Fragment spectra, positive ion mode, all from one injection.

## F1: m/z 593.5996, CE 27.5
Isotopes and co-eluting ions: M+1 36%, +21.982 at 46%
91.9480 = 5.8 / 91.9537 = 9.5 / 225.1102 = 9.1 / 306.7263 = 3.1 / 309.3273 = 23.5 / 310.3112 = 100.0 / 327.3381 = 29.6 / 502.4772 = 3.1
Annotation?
[M+H]+ of C38H76N2O2; probably CCCCCCCCCCCCCCCCCC(=O)NCCNC(=O)CCCCCCCCCCCCCCCCC or a near isomer. (p = 0.73). It comes off at 15.8 min.
Peaks: 309.3273 = C20H41N2+ | 310.3112 = C20H40NO+ | 327.3381 = C20H43N2O+
Chance of each structure for C38H76N2O2 [M+H]+: 73% CCCCCCCCCCCCCCCCCC(=O)NCCNC(=O)CCCCCCCCCCCCCCCCC | 27% something else

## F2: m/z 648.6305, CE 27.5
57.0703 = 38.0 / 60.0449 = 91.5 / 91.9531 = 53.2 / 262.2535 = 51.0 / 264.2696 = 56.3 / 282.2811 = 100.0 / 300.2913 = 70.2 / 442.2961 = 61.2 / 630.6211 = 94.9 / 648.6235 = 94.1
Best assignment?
C42H82NO3+; most likely C42H83NO4 as [M+H-H2O]+. No structure assigned. (p = 0.71) The spectrum may be mixed. It comes off at 15.8 min.
Peaks: 57.0703 = C4H9+ | 60.0449 = C2H6NO+ | 262.2535 = C18H32N+ | 264.2696 = C18H34N+ | 282.2811 = C18H36NO+ | 300.2913 = C18H38NO2+ | 630.6211 = C42H80NO2+ (loss of H2O) | 648.6235 = C42H82NO3+ precursor

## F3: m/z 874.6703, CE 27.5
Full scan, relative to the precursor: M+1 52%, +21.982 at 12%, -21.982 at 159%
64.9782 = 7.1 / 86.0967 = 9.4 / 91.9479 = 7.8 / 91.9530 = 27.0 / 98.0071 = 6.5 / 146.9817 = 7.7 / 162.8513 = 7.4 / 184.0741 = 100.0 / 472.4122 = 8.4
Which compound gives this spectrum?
Likely the lipid PC O-44:7 (C52H92NO7P, [M+H]+). (p = 0.82). It comes off at 15.9 min.
Peaks: 86.0967 = C5H12N+ | 184.0741 = C5H15NO4P+

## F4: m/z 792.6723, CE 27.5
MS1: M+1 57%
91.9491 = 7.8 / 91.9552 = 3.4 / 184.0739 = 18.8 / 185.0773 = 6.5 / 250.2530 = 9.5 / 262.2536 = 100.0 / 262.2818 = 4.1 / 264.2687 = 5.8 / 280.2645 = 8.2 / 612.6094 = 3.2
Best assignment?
Likely the lipid HexCer 42:2;O2 (C48H91NO8, [M+H-H2O]+). (p = 0.73). It comes off at 15.8 min.
Peaks: 250.2530 = C17H32N+ | 262.2536 = C18H32N+ | 264.2687 = C18H34N+ | 280.2645 = C18H34NO+

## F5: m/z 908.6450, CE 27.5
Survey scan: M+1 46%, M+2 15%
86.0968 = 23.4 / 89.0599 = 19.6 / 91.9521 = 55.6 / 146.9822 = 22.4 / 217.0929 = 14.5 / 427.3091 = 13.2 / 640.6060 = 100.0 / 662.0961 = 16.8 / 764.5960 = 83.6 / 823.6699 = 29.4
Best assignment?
Fragments with one fitting formula: 89.0599 C4H9O2+, 86.0968 C5H12N+. It comes off at 16.0 min.

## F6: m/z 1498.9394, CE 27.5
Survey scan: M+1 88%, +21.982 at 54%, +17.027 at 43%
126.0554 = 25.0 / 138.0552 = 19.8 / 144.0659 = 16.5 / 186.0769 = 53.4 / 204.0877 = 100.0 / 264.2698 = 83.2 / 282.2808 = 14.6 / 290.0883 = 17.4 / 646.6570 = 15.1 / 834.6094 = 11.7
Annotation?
Fragments with one fitting formula: 144.0659 C6H10NO3+. It comes off at 15.7 min.

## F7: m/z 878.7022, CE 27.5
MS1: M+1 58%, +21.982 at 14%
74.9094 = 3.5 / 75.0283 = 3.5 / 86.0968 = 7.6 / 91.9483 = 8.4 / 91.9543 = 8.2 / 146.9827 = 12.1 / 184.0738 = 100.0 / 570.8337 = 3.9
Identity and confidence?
C52H97NO7P+; most likely C52H96NO7P as [M+H]+. No structure assigned. A better scan would help confirm this. (p = 0.75). It comes off at 15.9 min.
Peaks: 86.0968 = C5H12N+ | 184.0738 = C5H15NO4P+

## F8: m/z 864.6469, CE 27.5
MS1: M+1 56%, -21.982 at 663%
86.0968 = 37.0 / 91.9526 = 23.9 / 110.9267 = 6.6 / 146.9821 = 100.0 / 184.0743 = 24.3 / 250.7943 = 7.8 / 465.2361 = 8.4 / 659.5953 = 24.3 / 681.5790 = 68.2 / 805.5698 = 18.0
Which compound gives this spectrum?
C48H92NNaO8P+; most likely C48H92NO8P as [M+Na]+. No structure assigned. (p = 0.85). It comes off at 15.7 min.
Peaks: 86.0968 = C5H12N+ | 146.9821 = C2H5NaO4P+ | 805.5698 = C45H83NaO8P+ (loss of C3H9N)

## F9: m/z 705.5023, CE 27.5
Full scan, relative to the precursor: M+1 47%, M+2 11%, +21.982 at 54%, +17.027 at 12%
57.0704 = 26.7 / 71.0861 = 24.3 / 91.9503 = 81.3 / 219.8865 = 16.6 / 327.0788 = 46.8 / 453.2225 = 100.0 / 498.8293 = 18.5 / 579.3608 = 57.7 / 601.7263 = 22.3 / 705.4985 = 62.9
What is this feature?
Fragments with one fitting formula: 71.0861 C5H11+, 57.0704 C4H9+. It comes off at 15.7 min.

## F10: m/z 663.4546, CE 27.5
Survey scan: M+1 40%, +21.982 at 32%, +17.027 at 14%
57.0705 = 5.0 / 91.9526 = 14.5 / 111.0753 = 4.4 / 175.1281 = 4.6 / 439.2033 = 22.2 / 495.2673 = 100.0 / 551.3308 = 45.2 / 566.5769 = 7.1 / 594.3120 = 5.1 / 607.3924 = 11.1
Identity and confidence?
[M+H]+ of C42H63O4P; probably Tris(2,4-di-tert-butylphenyl)phosphate, CC(C)(C)c1ccc(OP(=O)(Oc2ccc(C(C)(C)C)cc2C(C)(C)C)Oc2ccc(C(C)(C)C)cc2C(C)(C)C)c(C(C)(C)C)c1 or a near isomer. (p = 0.74). It comes off at 15.6 min.
Peaks: 57.0705 = C4H9+ | 439.2033 = C26H32O4P+ | 495.2673 = C30H40O4P+ | 551.3308 = C34H48O4P+ | 607.3924 = C38H56O4P+ (loss of C4H8)
Chance of each structure for C42H63O4P [M+H]+: 48% Tris(2,4-di-tert-butylphenyl)phosphate, CC(C)(C)c1ccc(OP(=O)(Oc2ccc(C(C)(C)C)cc2C(C)(C)C)Oc2ccc(C(C)(C)C)cc2C(C)(C)C)c(C(C)(C)C)c1 | 4% tris(3,5-ditert-butylphenyl) phosphate, CC(C)(C)c1cc(OP(=O)(Oc2cc(C(C)(C)C)cc(C(C)(C)C)c2)Oc2cc(C(C)(C)C)cc(C(C)(C)C)c2)cc(C(C)(C)C)c1 | 48% something else

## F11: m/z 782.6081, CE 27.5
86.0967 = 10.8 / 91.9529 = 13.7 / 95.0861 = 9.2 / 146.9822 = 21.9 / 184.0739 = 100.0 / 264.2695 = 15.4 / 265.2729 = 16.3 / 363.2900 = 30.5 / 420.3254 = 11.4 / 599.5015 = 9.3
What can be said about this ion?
Best ion formula, uncertain: C45H85NO7P+. (p = 0.57) The spectrum may be mixed. It comes off at 15.9 min.
Peaks: 86.0967 = C5H12N+ | 95.0861 = C7H11+ | 184.0739 = C5H15NO4P+ | 264.2695 = C18H34N+ | 363.2900 = C23H39O3+ | 599.5015 = C39H67O4+

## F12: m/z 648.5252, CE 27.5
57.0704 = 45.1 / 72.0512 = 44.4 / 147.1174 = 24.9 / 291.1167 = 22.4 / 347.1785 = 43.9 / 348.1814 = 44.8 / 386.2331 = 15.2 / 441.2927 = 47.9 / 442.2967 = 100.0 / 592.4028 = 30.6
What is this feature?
Fragments with one fitting formula: 147.1174 C11H15+, 57.0704 C4H9+. The spectrum may be mixed. It comes off at 15.7 min.

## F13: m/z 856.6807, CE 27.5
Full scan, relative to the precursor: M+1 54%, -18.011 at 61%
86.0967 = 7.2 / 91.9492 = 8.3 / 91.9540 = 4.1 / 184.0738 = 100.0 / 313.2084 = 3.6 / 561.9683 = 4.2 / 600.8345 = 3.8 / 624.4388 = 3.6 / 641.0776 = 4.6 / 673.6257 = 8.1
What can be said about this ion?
Best ion formula, uncertain: C49H95NO8P+. (p = 0.79). It comes off at 15.9 min.
Peaks: 86.0967 = C5H12N+ | 184.0738 = C5H15NO4P+

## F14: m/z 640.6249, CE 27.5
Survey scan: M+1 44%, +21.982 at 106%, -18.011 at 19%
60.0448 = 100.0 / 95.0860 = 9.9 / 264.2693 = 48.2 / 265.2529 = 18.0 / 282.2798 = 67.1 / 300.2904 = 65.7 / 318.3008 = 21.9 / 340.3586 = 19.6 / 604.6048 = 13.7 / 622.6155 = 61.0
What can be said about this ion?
Tentatively the lipid Cer 40:0;O3 (C40H81NO4, [M+H]+). (p = 0.62). It comes off at 15.9 min.
Peaks: 60.0448 = C2H6NO+ | 95.0860 = C7H11+ | 264.2693 = C18H34N+ | 265.2529 = C18H33O+ | 282.2798 = C18H36NO+ | 300.2904 = C18H38NO2+ | 318.3008 = C18H40NO3+ | 340.3586 = C22H46NO+ | 604.6048 = C40H78NO2+ (loss of 2 H2O) | 622.6155 = C40H80NO3+ (loss of H2O)

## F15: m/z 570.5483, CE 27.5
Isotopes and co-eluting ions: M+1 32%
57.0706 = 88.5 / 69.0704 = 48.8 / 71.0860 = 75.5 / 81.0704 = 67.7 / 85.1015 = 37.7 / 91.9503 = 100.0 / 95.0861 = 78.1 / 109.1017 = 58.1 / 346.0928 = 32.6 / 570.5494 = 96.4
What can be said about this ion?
Fragments with one fitting formula: 109.1017 C8H13+, 95.0861 C7H11+, 85.1015 C6H13+, 81.0704 C6H9+, 71.0860 C5H11+, 69.0704 C5H9+, 57.0706 C4H9+. It comes off at 15.6 min.

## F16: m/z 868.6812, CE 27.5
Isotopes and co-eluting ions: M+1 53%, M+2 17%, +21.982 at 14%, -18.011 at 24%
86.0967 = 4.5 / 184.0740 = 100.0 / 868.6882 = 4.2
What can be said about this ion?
C50H95NO8P+; most likely C50H94NO8P as [M+H]+. No structure assigned. (p = 0.83). It comes off at 15.7 min.
Peaks: 86.0967 = C5H12N+ | 184.0740 = C5H15NO4P+ | 868.6882 = C50H95NO8P+ precursor

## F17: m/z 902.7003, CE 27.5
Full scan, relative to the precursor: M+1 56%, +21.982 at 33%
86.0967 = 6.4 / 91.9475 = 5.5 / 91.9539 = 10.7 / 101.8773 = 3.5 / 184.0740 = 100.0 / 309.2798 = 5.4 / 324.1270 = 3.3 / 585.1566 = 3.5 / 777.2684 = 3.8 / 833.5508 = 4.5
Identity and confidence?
Likely the lipid PC O-46:7 (C54H96NO7P, [M+H]+). (p = 0.83). It comes off at 16.0 min.
Peaks: 86.0967 = C5H12N+ | 184.0740 = C5H15NO4P+ | 309.2798 = C20H37O2+

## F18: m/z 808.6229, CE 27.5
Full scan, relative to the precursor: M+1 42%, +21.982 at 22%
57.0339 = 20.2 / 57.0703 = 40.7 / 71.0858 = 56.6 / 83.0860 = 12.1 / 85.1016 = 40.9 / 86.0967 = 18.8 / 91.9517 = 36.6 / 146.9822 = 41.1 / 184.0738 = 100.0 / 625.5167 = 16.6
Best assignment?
Fragments with one fitting formula: 86.0967 C5H12N+, 85.1016 C6H13+, 83.0860 C6H11+, 71.0858 C5H11+, 57.0703 C4H9+, 57.0339 C3H5O+. It comes off at 15.8 min.

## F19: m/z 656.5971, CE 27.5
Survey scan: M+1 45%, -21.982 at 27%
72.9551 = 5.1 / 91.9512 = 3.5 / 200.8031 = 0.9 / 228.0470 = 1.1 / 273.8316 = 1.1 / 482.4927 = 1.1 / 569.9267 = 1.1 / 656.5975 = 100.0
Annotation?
Reads as inorganic or metal-containing ion. (p = 0.65). It comes off at 15.8 min.

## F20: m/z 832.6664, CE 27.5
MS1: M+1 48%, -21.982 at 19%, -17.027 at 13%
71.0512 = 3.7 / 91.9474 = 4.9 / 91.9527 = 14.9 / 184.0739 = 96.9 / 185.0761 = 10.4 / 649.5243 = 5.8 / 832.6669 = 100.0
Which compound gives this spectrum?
Likely the lipid PC 39:1 (C47H92NO8P, [M+H]+). What was isolated is the M+2 isotope of that ion. (p = 0.73). It comes off at 15.9 min.

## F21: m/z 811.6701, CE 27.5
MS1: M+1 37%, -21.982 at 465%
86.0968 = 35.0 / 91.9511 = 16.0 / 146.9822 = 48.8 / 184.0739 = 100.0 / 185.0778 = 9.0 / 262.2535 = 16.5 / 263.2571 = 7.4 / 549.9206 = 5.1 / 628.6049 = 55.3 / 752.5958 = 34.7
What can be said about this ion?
Best ion formula, uncertain: C45H93N2NaO6P+. This ion alone may not settle the call. (p = 0.86). It comes off at 15.8 min.
Peaks: 86.0968 = C5H12N+ | 146.9822 = C2H5NaO4P+ | 752.5958 = C42H84NNaO6P+ (loss of C3H9N)

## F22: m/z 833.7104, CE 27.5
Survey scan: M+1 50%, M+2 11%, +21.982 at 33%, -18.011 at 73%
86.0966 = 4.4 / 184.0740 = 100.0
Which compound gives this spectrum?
C47H98N2O7P+; most likely C47H97N2O7P as [M+H]+. No structure assigned. (p = 0.83). It comes off at 16.0 min.
Peaks: 86.0966 = C5H12N+ | 184.0740 = C5H15NO4P+

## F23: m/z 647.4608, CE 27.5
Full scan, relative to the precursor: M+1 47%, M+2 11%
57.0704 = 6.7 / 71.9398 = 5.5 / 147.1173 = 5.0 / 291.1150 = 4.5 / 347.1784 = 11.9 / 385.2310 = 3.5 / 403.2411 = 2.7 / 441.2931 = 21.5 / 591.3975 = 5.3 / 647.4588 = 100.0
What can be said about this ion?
Tentatively Irgafos 168, CC(C)(C)c1ccc(OP(Oc2ccc(C(C)(C)C)cc2C(C)(C)C)Oc2ccc(C(C)(C)C)cc2C(C)(C)C)c(C(C)(C)C)c1 (C42H63O3P, [M+H]+). Class: Benzene and substituted derivatives. (p = 0.59). It comes off at 15.7 min.
Peaks: 57.0704 = C4H9+ | 147.1173 = C11H15+ | 291.1150 = C16H20O3P+ | 403.2411 = C24H36O3P+ | 591.3975 = C38H56O3P+ (loss of C4H8) | 647.4588 = C42H64O3P+ precursor
Chance of each structure for C42H63O3P [M+H]+: 59% Irgafos 168, CC(C)(C)c1ccc(OP(Oc2ccc(C(C)(C)C)cc2C(C)(C)C)Oc2ccc(C(C)(C)C)cc2C(C)(C)C)c(C(C)(C)C)c1 | 7% tris(3,5-ditert-butylphenyl) phosphite, CC(C)(C)c1cc(OP(Oc2cc(C(C)(C)C)cc(C(C)(C)C)c2)Oc2cc(C(C)(C)C)cc(C(C)(C)C)c2)cc(C(C)(C)C)c1 | 34% something else

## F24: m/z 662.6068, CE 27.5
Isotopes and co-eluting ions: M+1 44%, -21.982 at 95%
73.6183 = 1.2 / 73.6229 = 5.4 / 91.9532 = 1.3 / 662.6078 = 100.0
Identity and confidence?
Composition C40H81NNaO4+; not identified further. This ion alone may not settle the call. It comes off at 15.9 min.

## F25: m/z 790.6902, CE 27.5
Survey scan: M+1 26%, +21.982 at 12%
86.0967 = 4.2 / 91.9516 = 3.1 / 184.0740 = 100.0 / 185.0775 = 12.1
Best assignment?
[M+H]+ of SM 40:0;O2, C45H93N2O6P. What was isolated is the M+1 isotope of that ion. (p = 0.90). It comes off at 15.8 min.

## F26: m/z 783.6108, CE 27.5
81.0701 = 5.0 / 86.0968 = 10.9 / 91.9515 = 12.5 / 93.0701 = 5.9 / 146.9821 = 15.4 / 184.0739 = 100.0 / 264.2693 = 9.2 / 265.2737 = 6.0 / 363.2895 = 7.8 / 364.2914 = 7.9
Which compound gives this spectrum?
Fragments with one fitting formula: 93.0701 C7H9+, 86.0968 C5H12N+, 81.0701 C6H9+. The spectrum may be mixed. It comes off at 16.0 min.

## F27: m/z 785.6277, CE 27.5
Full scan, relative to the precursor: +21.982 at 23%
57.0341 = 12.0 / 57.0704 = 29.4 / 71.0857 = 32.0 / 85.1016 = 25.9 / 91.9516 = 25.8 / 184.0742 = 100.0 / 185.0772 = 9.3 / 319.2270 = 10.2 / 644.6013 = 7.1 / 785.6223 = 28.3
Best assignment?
Fragments with one fitting formula: 85.1016 C6H13+, 71.0857 C5H11+, 57.0704 C4H9+, 57.0341 C3H5O+. It comes off at 15.7 min.

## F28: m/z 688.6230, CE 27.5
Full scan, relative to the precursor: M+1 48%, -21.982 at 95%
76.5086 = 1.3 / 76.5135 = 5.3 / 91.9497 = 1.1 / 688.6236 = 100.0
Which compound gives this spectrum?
Composition C42H83NNaO4+; not identified further. This ion alone may not settle the call. It comes off at 15.7 min.

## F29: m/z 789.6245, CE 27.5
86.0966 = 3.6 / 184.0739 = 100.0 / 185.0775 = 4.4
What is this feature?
Tentatively the lipid PC 36:1 (C44H86NO8P, [M+H]+). What was isolated is the M+1 isotope of that ion. (p = 0.70) The spectrum may be mixed. It comes off at 15.8 min.

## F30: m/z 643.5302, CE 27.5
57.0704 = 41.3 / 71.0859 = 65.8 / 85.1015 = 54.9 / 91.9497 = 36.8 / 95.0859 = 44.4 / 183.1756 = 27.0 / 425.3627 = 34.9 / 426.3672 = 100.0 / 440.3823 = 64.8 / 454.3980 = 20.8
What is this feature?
Fragments with one fitting formula: 95.0859 C7H11+, 85.1015 C6H13+, 71.0859 C5H11+, 57.0704 C4H9+. The spectrum may be mixed. It comes off at 15.6 min.

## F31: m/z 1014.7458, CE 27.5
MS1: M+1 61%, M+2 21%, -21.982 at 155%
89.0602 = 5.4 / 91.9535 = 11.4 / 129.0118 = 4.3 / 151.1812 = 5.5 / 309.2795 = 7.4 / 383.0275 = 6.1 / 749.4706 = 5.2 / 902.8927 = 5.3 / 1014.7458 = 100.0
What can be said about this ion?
Best ion formula, uncertain: C54H105NNaO14+. This ion alone may not settle the call. It comes off at 15.8 min.

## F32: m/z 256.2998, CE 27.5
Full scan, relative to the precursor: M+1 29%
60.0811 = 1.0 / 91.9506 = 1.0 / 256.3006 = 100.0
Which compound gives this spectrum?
Composition C17H38N+; not identified further. It comes off at 15.6 min.

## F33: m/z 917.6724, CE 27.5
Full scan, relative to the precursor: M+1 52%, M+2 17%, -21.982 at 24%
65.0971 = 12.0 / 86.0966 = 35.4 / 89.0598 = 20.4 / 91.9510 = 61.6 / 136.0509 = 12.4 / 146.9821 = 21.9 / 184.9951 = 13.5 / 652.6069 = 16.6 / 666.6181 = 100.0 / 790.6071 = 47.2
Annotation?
Fragments with one fitting formula: 89.0598 C4H9O2+, 86.0966 C5H12N+. It comes off at 15.7 min.

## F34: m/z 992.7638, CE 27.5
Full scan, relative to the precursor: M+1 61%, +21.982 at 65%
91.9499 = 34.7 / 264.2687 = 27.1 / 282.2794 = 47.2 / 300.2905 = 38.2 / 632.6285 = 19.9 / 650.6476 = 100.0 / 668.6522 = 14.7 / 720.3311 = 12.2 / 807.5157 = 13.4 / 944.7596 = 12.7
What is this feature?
C54H106NO14+; most likely C54H105NO14 as [M+H]+. No structure assigned. A better scan would help confirm this. (p = 0.79). It comes off at 15.8 min.
Peaks: 264.2687 = C18H34N+ | 282.2794 = C18H36NO+ | 300.2905 = C18H38NO2+ | 650.6476 = C42H84NO3+ | 668.6522 = C42H86NO4+

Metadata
Sample origin: Mus musculus
MS platform: Thermo Q Exactive Orbitrap
Sample metadata: material: blood plasma; treatment: vehicle; medium: linoleic acid-enriched diet; sample source: Plasma; chromatography: Reversed phase; Thermo Acclaim C30 (150 x 2.1mm,3um); diet: LA
Project: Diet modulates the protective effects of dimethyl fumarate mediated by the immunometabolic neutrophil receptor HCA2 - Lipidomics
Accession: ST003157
